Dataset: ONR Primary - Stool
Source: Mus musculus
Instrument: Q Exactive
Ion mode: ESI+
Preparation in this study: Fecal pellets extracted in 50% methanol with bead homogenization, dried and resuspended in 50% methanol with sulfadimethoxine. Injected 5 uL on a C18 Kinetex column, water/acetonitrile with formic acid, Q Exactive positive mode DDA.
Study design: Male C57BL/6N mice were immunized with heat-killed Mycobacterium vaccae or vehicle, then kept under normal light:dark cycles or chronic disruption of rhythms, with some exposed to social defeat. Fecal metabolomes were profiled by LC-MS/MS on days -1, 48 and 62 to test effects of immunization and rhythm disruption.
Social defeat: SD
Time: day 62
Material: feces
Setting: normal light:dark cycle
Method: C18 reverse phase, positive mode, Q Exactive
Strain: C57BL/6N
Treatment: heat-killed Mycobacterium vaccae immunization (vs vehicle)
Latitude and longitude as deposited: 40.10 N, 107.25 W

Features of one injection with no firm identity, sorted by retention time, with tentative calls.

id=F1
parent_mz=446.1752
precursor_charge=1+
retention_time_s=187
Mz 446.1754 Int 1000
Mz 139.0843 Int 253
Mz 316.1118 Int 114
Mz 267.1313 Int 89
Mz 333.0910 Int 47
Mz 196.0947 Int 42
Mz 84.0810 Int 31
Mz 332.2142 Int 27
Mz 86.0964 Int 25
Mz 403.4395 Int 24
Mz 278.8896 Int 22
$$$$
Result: By mass alone: 86.0964 C5H12N+, 84.0810 C5H10N+. No confident formula. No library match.

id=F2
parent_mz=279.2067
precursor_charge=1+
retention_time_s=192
Mz 279.2067 Int 1000 precursor
Mz 86.0965 Int 875 C5H12N+
Mz 84.0809 Int 380 C5H10N+
Mz 218.1905 Int 360 C15H24N+ (CH3NO2 lost)
Mz 120.0808 Int 280 C8H10N+
Mz 146.0637 Int 240
Mz 179.1540 Int 238 C11H19N2+
Mz 132.0475 Int 138
Mz 101.0596 Int 133 C5H9O2+
Mz 148.1117 Int 125 C10H14N+
Mz 216.1743 Int 124 C15H22N+ (CH5NO2 lost)
Mz 124.0756 Int 110 C7H10NO+
Mz 70.0653 Int 104 C4H8N+
Mz 234.1860 Int 74 C15H24NO+ (CH3NO lost)
Mz 93.0702 Int 66 C7H9+
Mz 55.0547 Int 65 C4H7+
Mz 166.0871 Int 61 C9H12NO2+
Mz 80.0496 Int 56 C5H6N+
$$$$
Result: Tentative composition C16H27N2O2+. This scan alone may not settle the call.

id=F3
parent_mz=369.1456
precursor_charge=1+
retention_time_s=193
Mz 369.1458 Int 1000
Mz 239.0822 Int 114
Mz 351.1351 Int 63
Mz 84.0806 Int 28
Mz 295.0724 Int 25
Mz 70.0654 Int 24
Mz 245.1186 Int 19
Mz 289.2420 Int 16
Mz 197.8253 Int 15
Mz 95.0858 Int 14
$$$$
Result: Mass differences fit H2O to 351.1351. By mass alone: 95.0858 C7H11+, 84.0806 C5H10N+, 70.0654 C4H8N+. Possible markers: 84.0806 (lysine or pipecolate immonium), 70.0654 (proline immonium). Formula candidates: C20H21N2O5+ (75% of fragment height). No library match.

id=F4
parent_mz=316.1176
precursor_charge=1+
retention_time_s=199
Mz 274.1070 Int 1000 C15H16NO4+ (C2H2O lost)
Mz 138.0549 Int 469 C7H8NO2+
Mz 298.1558 Int 131
Mz 152.0703 Int 128 C8H10NO2+
Mz 123.0435 Int 122 C7H7O2+
Mz 316.1175 Int 112 precursor
Mz 180.0654 Int 112 C9H10NO3+
Mz 149.0598 Int 108 C9H9O2+
Mz 205.9906 Int 88
Mz 194.0810 Int 88 C10H12NO3+
Mz 134.0599 Int 81 C8H8NO+
Mz 275.1108 Int 66
$$$$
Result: Likely formula C17H17NO5 ([M+H]+, ion C17H18NO5+).

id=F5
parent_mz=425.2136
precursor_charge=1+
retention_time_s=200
Mz 425.2132 Int 1000 precursor
Mz 70.0654 Int 107 C4H8N+
Mz 84.0808 Int 97 C5H10N+
Mz 110.0715 Int 93 C5H8N3+
Mz 86.0965 Int 76 C5H12N+
Mz 344.1263 Int 72
Mz 389.1945 Int 69 C18H25N6O4+ (2 H2O lost)
Mz 72.0812 Int 67 C4H10N+
Mz 85.9159 Int 56
Mz 60.9215 Int 53
Mz 71.1021 Int 46
$$$$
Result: Tentative composition C18H29N6O6+. This spectrum alone may not be enough to confirm it.
Structure candidates for C18H28N6O6 [M+H]+, most likely first: Ser-Arg-Tyr, NC(N)=NCCCC(NC(=O)C(N)CO)C(=O)NC(Cc1ccc(O)cc1)C(=O)O 22% | none of these 78%

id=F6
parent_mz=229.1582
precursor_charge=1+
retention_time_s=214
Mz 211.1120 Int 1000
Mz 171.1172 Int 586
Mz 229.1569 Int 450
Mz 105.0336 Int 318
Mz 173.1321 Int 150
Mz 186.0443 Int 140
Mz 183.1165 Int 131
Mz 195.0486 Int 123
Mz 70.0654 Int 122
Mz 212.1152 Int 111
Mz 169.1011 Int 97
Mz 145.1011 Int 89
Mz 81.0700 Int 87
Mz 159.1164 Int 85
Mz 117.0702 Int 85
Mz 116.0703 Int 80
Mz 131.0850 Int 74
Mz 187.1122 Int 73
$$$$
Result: Mass differences fit C2H6O to 183.1165. By mass alone: 173.1321 C13H17+, 171.1172 C13H15+, 169.1011 C13H13+, 159.1164 C12H15+, 145.1011 C11H13+, 131.0850 C10H11+, 117.0702 C9H9+, 81.0700 C6H9+. No confident formula. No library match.

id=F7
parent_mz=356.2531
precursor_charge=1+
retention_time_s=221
Mz 74.0715 Int 1000
Mz 356.2544 Int 671 precursor
Mz 265.1793 Int 121 C16H25O3+ (C2H9N3O lost)
Mz 111.0806 Int 91 C7H11O+
Mz 79.0546 Int 86 C6H7+
Mz 109.1011 Int 76 C8H13+
Mz 143.0854 Int 70 C11H11+
Mz 118.1313 Int 66
Mz 137.1699 Int 64
Mz 74.9676 Int 50
Mz 56.8961 Int 48
$$$$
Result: Likely formula C18H33N3O4 ([M+H]+, ion C18H34N3O4+).

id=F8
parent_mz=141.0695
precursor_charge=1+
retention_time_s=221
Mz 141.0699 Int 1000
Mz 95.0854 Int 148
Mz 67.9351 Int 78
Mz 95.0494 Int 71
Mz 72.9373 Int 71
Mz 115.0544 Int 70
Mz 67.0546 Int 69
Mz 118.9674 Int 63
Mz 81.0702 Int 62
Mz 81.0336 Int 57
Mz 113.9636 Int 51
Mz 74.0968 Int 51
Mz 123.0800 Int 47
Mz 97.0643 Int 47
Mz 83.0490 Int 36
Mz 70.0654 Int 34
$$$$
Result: By mass alone: 115.0544 C9H7+, 67.0546 C5H7+. No confident formula. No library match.
